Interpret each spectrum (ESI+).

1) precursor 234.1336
83.050 [3]  84.960 [2]  89.060 [4][C4H9O2+]  95.050 [2]  101.060 [4][C5H9O2+]  111.044 [21][C6H7O2+]  123.044 [3]  129.055 [8][C6H9O3+]
155.070 [34][C8H11O3+ loss of C2H9NO2]  156.074 [4]  166.050 [86]  167.053 [7]  173.081 [49][C8H13O4+ loss of C2H7NO]  174.084 [5]  194.045 [24]  195.048 [2]
199.096 [7][C10H15O4+ loss of H2O + NH3]  216.175 [3]  217.107 [100][C10H17O5+ loss of NH3]  218.110 [15]
[M+NH4]+ of C10H16O5; a weak lead is Lactone G (AA-DEG), O=C1CCCCC(=O)OCCOCCO1 or something close to it. (p = 0.54). RT 2.4 min.
Ranked candidates for C10H16O5 [M+NH4]+: Lactone G (AA-DEG), O=C1CCCCC(=O)OCCOCCO1, p=30%; 9,10-dimethyl-1,4,7-trioxacycloundecane-8,11-dione, CC1C(=O)OCCOCCOC(=O)C1C, p=4%; other, p=66%

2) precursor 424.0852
85.030 [5]  91.056 [3]  125.062 [3]  127.077 [3]  139.075 [8][C8H11O2+]  141.054 [3]  161.047 [4]  169.047 [18][C6H10NaO4+]
185.042 [11][C6H10NaO5+]  203.053 [7][C6H12NaO6+]  213.037 [100][C7H10NaO6+]  214.041 [8]  216.030 [4]  217.123 [6]  227.110 [2]  227.131 [3]
231.048 [30][C7H12NaO7+]  232.054 [2]  245.117 [10]  259.043 [33][C8H12NaO8+]  261.115 [4]  263.095 [4]  263.131 [16]  395.061 [17]
407.084 [6]  424.085 [9][C16H19NNaO11+ (precursor)]
Likely formula C16H19NO11 ([M+Na]+, ion C16H19NNaO11+). Another ion of the same compound would help confirm this. (p = 0.90). RT 2.5 min.

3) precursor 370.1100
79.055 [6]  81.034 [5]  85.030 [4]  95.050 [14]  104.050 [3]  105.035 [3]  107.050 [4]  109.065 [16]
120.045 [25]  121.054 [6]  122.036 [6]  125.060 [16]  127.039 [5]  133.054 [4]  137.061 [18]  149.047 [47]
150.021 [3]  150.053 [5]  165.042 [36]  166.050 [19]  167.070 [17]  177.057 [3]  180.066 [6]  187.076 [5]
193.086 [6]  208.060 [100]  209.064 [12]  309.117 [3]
Low-mass fragments fit 125.060 C7H9O2+, 109.065 C7H9O+, 95.050 C6H7O+, 81.034 C5H5O+, 79.055 C6H7+. Ranked ion formulas (unconfirmed): C20H17FNO5+ 0.15. RT 2.4 min.

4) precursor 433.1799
85.029 [3]  122.060 [2]  123.044 [4][C7H7O2+]  137.047 [8]  138.055 [2]  153.055 [9][C8H9O3+]  155.070 [6][C8H11O3+]  164.034 [2]
165.042 [2]  166.050 [77][C8H8NO3+]  167.053 [8]  168.066 [2]  180.065 [2]  181.037 [15][C8H7NO4+•]  194.045 [14][C9H8NO4+]  195.052 [7]
196.060 [100][C9H10NO4+]  208.060 [5][C10H10NO4+]  224.055 [29][C10H10NO5+]  225.062 [10][C7H13O8+]  226.072 [4][C10H12NO5+]  238.071 [2]  256.081 [4][C11H14NO6+]
Likely formula C18H25NO10 ([M+NH4]+, ion C18H29N2O10+). (p = 0.81). RT 2.2 min.

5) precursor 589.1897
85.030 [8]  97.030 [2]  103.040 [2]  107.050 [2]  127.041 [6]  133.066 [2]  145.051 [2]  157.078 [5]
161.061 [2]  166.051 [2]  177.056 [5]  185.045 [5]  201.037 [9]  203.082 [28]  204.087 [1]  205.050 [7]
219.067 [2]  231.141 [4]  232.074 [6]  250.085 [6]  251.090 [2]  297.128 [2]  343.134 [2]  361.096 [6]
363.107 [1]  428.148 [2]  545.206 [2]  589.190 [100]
Ion formula C27H34NaO13+; adduct and structure open. This scan alone may not settle the call. RT 2.6 min.

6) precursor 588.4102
85.029 [12][C4H5O2+]  97.030 [1]  103.041 [1]  107.051 [5]  109.030 [1][C6H5O2+]  113.022 [2][C3H3N3O2+•]  127.040 [5][C7H6NNa+•]  131.050 [2][C9H7O+]
137.061 [1]  145.051 [2][C7H5N4+]  145.066 [2]  161.062 [1]  163.062 [1][C7H7N4O+]  166.053 [2][C11H6N2+•]  167.072 [1]  185.042 [8][C6H10NaO5+]
193.088 [1][C14H11N+•]  201.037 [11]  203.085 [5]  219.066 [2][C12H11O4+]  231.140 [2]  232.074 [3]  263.110 [1]  297.129 [1][C22H17O+]
363.106 [1]  378.087 [1]  379.106 [4]  588.410 [100][C30H55N5NaO5+ (precursor)]
Likely formula C30H55N5O5 ([M+Na]+, ion C30H55N5NaO5+). Another ion of the same compound would help confirm this. (p = 0.77). RT 2.6 min.

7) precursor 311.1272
81.035 [7]  97.030 [6]  105.071 [6]  107.049 [31][C7H7O+]  109.030 [7]  125.062 [6]  133.066 [6]  137.060 [42][C8H9O2+]
151.039 [100][C8H7O3+]  161.060 [13][C10H9O2+]  166.052 [6]  169.052 [6]  175.076 [13][C11H11O2+]  187.076 [21][C12H11O2+]  191.088 [7]  219.080 [15][C16H11O+ loss of C3H8O3]
221.098 [13]  224.059 [8]  247.079 [9]  247.137 [6]  249.094 [8]  251.107 [43][C17H15O2+ loss of C2H4O2]  252.114 [12][C17H16O2+•]  261.095 [7]
279.101 [20][C18H15O3+ loss of CH4O]  280.110 [7]  281.122 [9]  295.086 [8]
Ion formula C19H19O4+; adduct and structure open. This scan alone may not settle the call. (p = 0.92). RT 2.6 min.

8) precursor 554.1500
81.034 [3]  85.029 [2]  97.030 [3]  109.029 [2]  111.044 [3]  125.060 [5][C7H9O2+]  127.039 [2]  151.039 [100][C8H7O3+]
152.042 [10]  169.050 [18][C8H9O4+]  170.053 [2]  224.055 [4][C10H10NO5+]  295.081 [8][C14H15O7+]  313.092 [4][C14H17O8+]
Ion formula probably C24H28NO14+. (p = 0.79). RT 2.6 min.

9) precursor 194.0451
95.050 [7][C6H7O+ loss of C3HNO3]  105.070 [4]  110.060 [9][C6H8NO+ loss of C3O3]  122.060 [4][C7H8NO+ loss of C2O3]  123.044 [4][C7H7O2+ loss of C2HNO2]  133.065 [4]  135.044 [4]  137.047 [3]
138.055 [4]  145.028 [10]  150.055 [7][C8H8NO2+ loss of CO2]  151.026 [3]  153.054 [4]  161.060 [6]  166.050 [100][C8H8NO3+ loss of CO]  167.053 [10]
177.054 [15]  178.049 [9]  194.045 [11][C9H8NO4+ (precursor)]
Ion formula C9H8NO4+; adduct and structure open. (p = 1.00). RT 2.6 min.
Ranked candidates for C9H9NO5 [M+H-H2O]+: DIMBOA, COc1ccc2c(c1)OC(O)C(=O)N2O, p=30%; other, p=70%

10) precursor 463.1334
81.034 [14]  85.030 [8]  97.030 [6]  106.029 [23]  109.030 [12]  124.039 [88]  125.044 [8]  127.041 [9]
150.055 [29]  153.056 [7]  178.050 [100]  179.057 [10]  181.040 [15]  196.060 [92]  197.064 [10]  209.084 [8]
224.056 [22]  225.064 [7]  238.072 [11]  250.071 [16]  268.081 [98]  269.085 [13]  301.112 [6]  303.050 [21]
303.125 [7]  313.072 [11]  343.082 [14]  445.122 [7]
Low-mass fragments fit 124.039 C6H6NO2+, 81.034 C5H5O+. RT 2.6 min.

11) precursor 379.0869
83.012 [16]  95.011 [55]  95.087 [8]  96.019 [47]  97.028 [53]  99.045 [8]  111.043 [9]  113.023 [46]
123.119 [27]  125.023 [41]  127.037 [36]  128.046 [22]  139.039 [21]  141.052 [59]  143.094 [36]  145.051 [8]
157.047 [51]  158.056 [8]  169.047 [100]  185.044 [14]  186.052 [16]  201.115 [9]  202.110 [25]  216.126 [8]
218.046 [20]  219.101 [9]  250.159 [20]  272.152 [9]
Low-mass fragments fit 145.051 C7H5N4+, 96.019 C3H2N3O+. RT 2.5 min.

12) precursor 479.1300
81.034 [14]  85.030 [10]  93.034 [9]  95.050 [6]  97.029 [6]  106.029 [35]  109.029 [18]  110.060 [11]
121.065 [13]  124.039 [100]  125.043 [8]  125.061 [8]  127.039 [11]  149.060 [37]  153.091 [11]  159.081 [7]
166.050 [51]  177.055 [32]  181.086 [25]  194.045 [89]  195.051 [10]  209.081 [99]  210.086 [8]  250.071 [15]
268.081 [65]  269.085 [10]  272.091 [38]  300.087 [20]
Ranked ion formulas (unconfirmed): C21H23N2O11+ 0.75. If right, neutral C21H22N2O11, [M+H]+. Under C21H23N2O11+: fragment formulas: 300.087 C16H14NO5+, 272.091 C15H14NO4+, 268.081 C12H14NO6+, 250.071 C12H12NO5+, 209.081 C11H13O4+, 194.045 C9H8NO4+, 181.086 C10H13O3+, 177.055 C10H9O3+, 166.050 C8H8NO3+, 159.081 C11H11O+, 153.091 C9H13O2+, 149.060 C9H9O2+, 127.039 C6H7O3+, 124.039 C6H6NO2+, 121.065 C8H9O+, 110.060 C6H8NO+, 109.029 C6H5O2+, 106.029 C6H4NO+, 97.029 C5H5O2+, 95.050 C6H7O+, 93.034 C6H5O+, 81.034 C5H5O+. RT 2.7 min.

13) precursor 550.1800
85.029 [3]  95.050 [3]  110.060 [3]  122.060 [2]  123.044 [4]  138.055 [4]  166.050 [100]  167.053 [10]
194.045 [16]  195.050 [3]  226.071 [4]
Ranked ion formulas (unconfirmed): C19H36NO15S+ 0.18. RT 2.4 min.

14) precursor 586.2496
85.030 [4]  91.056 [3]  93.034 [11][C6H5O+]  103.056 [4]  106.042 [9]  121.067 [16]  125.060 [7][C7H9O2+]  127.041 [3]
131.050 [8][C9H7O+]  137.060 [16][C8H9O2+]  149.060 [45][C9H9O2+]  150.065 [4]  151.041 [3]  151.078 [5]  153.091 [13][C9H13O2+]  161.060 [6][C10H9O2+]
163.076 [20][C10H11O2+]  166.052 [3]  177.055 [37][C10H9O3+]  178.061 [5]  181.053 [4]  181.086 [32][C10H13O3+]  182.092 [4]  191.073 [4]
193.086 [5][C11H13O3+]  209.081 [100][C11H13O4+]  210.088 [14]  339.122 [6]
[M+NH4]+ of C27H36O13; a weak lead is Citrusin B, COc1cc(C(O)C(CO)Oc2c(OC)cc(C=CCO)cc2OC)ccc1OC1OC(CO)C(O)C(O)C1O or something close to it. (p = 0.52). RT 2.5 min.
Ranked candidates for C27H36O13 [M+NH4]+: Citrusin B, COc1cc(C(O)C(CO)Oc2c(OC)cc(C=CCO)cc2OC)ccc1OC1OC(CO)C(O)C(O)C1O, p=29%; Guaiacylglycerol beta-sinapyl ether 7-O-glucoside, COc1cc(C(OC2OC(CO)C(O)C(O)C2O)C(CO)Oc2c(OC)cc(C=CCO)cc2OC)ccc1O, p=11%; COc1cc(C(O)C(CO)Oc2c(OC)cc(C=CCOC3OC(CO)C(O)C(O)C3O)cc2OC)ccc1O, p=3%; other, p=57%

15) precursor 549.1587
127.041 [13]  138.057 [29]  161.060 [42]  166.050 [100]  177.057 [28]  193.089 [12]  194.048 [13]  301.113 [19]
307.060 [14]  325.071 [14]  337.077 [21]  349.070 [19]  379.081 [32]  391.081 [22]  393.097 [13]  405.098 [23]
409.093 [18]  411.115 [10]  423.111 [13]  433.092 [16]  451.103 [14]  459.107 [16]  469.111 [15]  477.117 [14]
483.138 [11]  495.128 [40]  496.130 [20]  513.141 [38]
Likely formula C26H28O13 ([M+H]+, ion C26H29O13+). Some main peaks are unassigned, so the spectrum may be mixed. RT 2.7 min.

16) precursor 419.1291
85.029 [4][C4H5O2+]  95.051 [2]  109.029 [3]  110.060 [4][C6H8NO+]  123.081 [2]  127.039 [4]  137.049 [2]  138.055 [3]
154.050 [3]  166.050 [31][C8H8NO3+]  167.056 [3]  167.073 [4]  177.128 [4][C12H17O+]  181.037 [4]  194.045 [100][C9H8NO4+]  195.048 [11]
195.138 [7][C12H19O2+]  196.061 [24][C9H10NO4+]  212.055 [11][C9H10NO5+]  221.117 [6][C13H17O3+]  223.133 [4]  224.055 [36][C10H10NO5+]  241.143 [3]  242.066 [6][C10H12NO6+]
Ion formula probably C16H23N2O11+. (p = 0.62). RT 2.5 min.

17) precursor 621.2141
85.030 [7]  89.061 [3][C4H9O2+]  95.011 [3][C3H4NaO2+]  97.030 [3]  99.045 [2]  103.040 [3]  109.030 [2]  113.022 [3][C3H6NaO3+]
127.040 [4]  151.041 [2]  161.061 [2]  166.053 [7]  177.055 [14][C10H9O3+]  185.045 [8][C8H9O5+]  193.089 [2]  194.048 [7]
201.040 [3][C8H9O6+]  203.055 [3][C8H11O6+]  215.069 [2]  219.066 [2]  232.070 [24][C11H13NaO4+•]  233.077 [11]  234.187 [2]  271.063 [7]
287.055 [57][C15H11O6+]  288.060 [12]  411.135 [3]  621.216 [100][C28H38NaO14+ (precursor)]
Likely formula C28H38O14 ([M+Na]+, ion C28H38NaO14+). (p = 0.92). RT 2.5 min.
Ranked candidates for C28H38O14 [M+Na]+: COc1cc(C(O)C(COC2OC(CO)C(O)C(O)C2O)Oc2c(OC)cc(CC=CO)cc2OC)cc(OC)c1O, p=10%; COc1cc(C(OC2OC(CO)C(O)C(O)C2O)C(CO)Oc2c(OC)cc(C=CCO)cc2OC)cc(OC)c1O, p=9%; COc1cc(C=CCO)cc(OC)c1OC(CO)C(O)c1cc(OC)c(OC2OC(CO)C(O)C(O)C2O)c(OC)c1, p=4%; other, p=77%

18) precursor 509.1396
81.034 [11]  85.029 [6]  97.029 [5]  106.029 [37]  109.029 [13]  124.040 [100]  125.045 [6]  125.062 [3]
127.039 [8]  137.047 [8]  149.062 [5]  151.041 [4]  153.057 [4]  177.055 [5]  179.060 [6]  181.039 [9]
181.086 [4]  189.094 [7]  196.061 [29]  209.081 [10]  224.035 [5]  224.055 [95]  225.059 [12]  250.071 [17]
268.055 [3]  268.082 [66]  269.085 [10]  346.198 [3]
Low-mass fragments fit 127.039 C6H7O3+, 124.040 C6H6NO2+, 109.029 C6H5O2+, 85.029 C4H5O2+, 81.034 C5H5O+. Ranked ion formulas (unconfirmed): C22H25N2O12+ 0.45. RT 2.5 min.

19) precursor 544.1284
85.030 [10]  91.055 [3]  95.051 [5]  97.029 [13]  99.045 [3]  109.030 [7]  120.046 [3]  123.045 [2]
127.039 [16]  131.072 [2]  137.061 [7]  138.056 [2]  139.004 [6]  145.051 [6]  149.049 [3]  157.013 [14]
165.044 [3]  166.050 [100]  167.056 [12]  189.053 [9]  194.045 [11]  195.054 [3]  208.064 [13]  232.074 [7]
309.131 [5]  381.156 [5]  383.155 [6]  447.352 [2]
Low-mass fragments fit 145.051 C7H5N4+, 127.039 C6H7O3+, 97.029 C5H5O2+. RT 2.6 min.

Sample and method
Organism or sample type: Zea mays
MS platform: Q-Exactive
Method: Q-Exactive LC-MS/MS
Health: infected
Data set: 3D-Maize I
Accession: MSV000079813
